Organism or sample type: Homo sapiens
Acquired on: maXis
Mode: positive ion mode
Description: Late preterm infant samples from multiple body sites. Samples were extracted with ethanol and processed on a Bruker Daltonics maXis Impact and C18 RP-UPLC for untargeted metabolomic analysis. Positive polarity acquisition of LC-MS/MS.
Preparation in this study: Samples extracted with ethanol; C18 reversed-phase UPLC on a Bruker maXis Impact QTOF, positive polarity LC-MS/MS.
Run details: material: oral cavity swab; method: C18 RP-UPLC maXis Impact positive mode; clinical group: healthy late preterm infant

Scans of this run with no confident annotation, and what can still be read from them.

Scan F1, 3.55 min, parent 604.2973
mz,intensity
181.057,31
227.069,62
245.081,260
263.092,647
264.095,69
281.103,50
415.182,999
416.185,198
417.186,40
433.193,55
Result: Candidate ion formulas, none certain: C28H46NO13+ (100% of fragment height).

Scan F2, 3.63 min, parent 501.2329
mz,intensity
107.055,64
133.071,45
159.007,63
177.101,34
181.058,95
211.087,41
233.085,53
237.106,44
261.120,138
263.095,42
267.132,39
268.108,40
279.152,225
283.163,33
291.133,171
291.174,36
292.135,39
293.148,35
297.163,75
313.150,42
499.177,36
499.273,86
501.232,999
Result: Best ion formula, uncertain: C26H38NaO6S+. This ion alone may not settle the call.

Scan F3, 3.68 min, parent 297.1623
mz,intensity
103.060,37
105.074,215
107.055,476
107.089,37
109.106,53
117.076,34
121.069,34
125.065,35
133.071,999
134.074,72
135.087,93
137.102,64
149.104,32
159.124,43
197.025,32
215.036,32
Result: Best ion formula, uncertain: C18H21N2O2+. This scan alone may not settle the call. Much of the strong signal is not assigned to this ion.
